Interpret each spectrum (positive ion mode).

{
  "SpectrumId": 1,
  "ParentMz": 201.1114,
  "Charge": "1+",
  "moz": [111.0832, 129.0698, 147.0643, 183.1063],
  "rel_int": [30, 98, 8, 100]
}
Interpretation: Tentative composition C10H17O4+. A better scan would help confirm this. Much of the strong signal is not assigned to this ion. Retention 5.5 min.

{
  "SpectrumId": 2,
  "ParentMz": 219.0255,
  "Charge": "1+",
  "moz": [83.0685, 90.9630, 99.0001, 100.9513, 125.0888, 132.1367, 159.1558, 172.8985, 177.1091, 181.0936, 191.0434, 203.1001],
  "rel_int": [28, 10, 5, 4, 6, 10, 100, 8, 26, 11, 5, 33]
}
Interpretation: Likely inorganic or metal-containing ion. A better scan would help confirm this. (p = 0.77). Retention 1.9 min.

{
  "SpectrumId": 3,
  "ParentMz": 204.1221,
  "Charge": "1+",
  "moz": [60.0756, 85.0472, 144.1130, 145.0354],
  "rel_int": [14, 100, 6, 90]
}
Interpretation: Ion formula C9H18NO4+; adduct and structure open. A better scan would help confirm this. Much of the strong signal is not assigned to this ion. Retention 2.0 min.

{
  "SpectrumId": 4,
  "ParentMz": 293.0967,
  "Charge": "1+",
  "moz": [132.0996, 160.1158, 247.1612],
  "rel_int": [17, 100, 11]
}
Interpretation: Ion formula C10H17N2O8+; adduct and structure open. A better scan would help confirm this. Much of the strong signal is not assigned to this ion. Retention 2.0 min.

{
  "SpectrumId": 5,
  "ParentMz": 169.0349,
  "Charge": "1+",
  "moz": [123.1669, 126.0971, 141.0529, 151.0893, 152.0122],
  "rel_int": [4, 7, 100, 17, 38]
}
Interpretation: Tentative composition C5H5N4O3+. A better scan would help confirm this. Much of the strong signal is not assigned to this ion. Retention 3.7 min.

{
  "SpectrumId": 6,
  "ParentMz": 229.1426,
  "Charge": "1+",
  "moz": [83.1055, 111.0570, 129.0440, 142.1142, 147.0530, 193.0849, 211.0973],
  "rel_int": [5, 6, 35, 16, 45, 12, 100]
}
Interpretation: Ion formula C12H21O4+; adduct and structure open. A better scan would help confirm this. Much of the strong signal is not assigned to this ion. Retention 4.8 min.

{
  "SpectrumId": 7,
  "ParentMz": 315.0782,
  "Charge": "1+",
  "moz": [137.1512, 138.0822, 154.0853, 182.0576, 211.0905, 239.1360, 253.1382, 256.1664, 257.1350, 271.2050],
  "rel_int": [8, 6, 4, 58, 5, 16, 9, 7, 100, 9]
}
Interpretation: Tentative composition C10H16N2NaO8+. A better scan would help confirm this. Much of the strong signal is not assigned to this ion. Retention 1.9 min.

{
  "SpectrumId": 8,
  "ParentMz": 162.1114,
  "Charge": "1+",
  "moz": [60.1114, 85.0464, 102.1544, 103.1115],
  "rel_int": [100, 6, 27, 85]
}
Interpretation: Tentative composition C7H16NO3+. Much of the strong signal is not assigned to this ion. Retention 1.9 min.

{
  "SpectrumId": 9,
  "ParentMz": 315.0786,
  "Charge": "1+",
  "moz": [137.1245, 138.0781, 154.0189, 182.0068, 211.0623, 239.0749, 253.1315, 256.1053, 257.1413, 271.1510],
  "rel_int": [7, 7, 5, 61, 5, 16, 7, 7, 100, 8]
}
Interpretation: Tentative composition C10H16N2NaO8+. A better scan would help confirm this. Much of the strong signal is not assigned to this ion. Retention 3.3 min.

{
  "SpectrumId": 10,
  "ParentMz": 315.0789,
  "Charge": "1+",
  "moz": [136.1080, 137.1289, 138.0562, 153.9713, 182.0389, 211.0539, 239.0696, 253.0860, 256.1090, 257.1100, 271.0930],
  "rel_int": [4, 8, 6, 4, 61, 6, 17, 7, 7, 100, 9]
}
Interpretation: Tentative composition C10H16N2NaO8+. Much of the strong signal is not assigned to this ion. Retention 4.8 min.

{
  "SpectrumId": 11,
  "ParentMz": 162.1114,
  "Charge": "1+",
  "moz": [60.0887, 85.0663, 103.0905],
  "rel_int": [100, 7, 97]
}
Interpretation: Ion formula C7H16NO3+; adduct and structure open. A better scan would help confirm this. Much of the strong signal is not assigned to this ion. Retention 2.1 min.

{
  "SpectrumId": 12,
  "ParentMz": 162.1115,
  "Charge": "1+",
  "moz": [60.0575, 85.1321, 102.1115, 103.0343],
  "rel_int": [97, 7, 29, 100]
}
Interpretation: Tentative composition C7H16NO3+. A better scan would help confirm this. Retention 1.9 min.

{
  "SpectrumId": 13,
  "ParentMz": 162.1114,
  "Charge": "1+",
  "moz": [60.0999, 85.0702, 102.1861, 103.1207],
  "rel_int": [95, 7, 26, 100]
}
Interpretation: Tentative composition C7H16NO3+. This ion alone may not settle the call. Much of the strong signal is not assigned to this ion. Retention 2.1 min.

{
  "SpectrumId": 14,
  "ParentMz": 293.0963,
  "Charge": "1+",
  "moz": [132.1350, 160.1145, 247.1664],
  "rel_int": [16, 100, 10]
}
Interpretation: Ion formula C10H17N2O8+; adduct and structure open. A better scan would help confirm this. Much of the strong signal is not assigned to this ion. Retention 2.0 min.

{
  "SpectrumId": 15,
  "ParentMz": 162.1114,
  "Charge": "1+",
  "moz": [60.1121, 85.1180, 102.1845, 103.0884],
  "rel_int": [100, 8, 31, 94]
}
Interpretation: Tentative composition C7H16NO3+. A better scan would help confirm this. Much of the strong signal is not assigned to this ion. Retention 2.0 min.

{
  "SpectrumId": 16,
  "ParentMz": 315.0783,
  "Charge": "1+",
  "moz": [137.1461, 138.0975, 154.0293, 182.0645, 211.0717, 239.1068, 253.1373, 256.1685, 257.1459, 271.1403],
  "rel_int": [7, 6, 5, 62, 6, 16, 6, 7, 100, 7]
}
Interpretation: Tentative composition C10H16N2NaO8+. A better scan would help confirm this. Much of the strong signal is not assigned to this ion. Retention 2.5 min.

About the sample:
Species: Homo sapiens
Instrument: LTQ Orbitrap Velos (Thermo Scientific)
Study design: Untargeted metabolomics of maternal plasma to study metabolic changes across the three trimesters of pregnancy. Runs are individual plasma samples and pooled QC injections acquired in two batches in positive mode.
Material: maternal plasma
Study: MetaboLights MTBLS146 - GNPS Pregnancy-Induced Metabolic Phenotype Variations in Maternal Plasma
Tags: Homo sapiens
